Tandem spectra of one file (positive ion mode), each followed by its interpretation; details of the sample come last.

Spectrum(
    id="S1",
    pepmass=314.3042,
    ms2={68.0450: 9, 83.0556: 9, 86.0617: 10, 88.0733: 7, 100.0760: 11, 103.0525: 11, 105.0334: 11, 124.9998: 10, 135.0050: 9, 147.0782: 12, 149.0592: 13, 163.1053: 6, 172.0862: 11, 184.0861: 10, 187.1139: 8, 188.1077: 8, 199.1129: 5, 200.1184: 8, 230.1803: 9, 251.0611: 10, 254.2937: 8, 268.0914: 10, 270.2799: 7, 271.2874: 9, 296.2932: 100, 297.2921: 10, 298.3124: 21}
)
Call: Ion C19H40NO2+, likely [M+H]+ of C19H39NO2; structure open. Eluted at 396 s.
Peak assignments: m/z 100.0760 C5H10NO+; m/z 270.2799 C17H36NO+ (C2H4O lost); m/z 296.2932 C19H38NO+ (H2O lost)

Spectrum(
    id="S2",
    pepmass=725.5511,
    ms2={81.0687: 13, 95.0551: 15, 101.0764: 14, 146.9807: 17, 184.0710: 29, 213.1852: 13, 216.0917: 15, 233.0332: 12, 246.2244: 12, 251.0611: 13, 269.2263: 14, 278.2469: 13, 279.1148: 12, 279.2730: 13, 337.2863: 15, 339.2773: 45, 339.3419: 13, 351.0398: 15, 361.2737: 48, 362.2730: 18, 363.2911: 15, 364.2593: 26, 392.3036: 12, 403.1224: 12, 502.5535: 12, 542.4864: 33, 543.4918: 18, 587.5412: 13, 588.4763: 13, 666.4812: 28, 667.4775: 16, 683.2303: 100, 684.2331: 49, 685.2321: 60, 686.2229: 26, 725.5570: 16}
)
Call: Precursor loses C3H9N to 666.4812. Eluted at 580 s.

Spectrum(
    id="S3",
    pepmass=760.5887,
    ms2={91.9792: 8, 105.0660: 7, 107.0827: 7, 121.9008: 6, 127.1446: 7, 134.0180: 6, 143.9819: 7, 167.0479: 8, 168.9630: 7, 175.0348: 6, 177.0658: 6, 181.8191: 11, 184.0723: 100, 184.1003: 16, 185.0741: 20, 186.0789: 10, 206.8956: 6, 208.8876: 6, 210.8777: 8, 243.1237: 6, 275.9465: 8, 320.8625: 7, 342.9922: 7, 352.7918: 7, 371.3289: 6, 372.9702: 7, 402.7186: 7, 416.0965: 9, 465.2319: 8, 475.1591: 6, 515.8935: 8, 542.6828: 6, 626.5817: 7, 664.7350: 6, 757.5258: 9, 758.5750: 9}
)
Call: Tentatively the lipid PC 34:1 (C42H82NO8P, [M+H]+). A better scan would help confirm this. Eluted at 603 s.
Peak assignments: m/z 167.0479 C5H12O4P+; m/z 243.1237 C12H19O5+; m/z 371.3289 C26H43O+

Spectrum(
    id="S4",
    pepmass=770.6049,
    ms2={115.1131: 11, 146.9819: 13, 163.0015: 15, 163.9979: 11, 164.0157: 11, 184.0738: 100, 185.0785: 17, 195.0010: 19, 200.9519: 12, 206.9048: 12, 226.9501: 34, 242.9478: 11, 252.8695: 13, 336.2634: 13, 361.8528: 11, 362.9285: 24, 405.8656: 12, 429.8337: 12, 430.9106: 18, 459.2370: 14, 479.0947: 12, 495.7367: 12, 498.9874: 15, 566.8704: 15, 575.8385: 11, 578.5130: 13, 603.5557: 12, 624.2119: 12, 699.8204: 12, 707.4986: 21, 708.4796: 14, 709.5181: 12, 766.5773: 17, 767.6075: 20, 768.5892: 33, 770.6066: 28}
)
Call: Ion formula probably C44H85NO7P+. Much of the strong signal is not assigned to this ion. Eluted at 790 s.

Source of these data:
Organism: Homo sapiens
Mass spectrometer: maXis
Sample metadata: method: C18 reversed-phase, positive ESI, maXis qTOF; material: sputum
Data set: Cross Sectional CF Sputum Samples
Tags: cystic fibrosis, sputum
MassIVE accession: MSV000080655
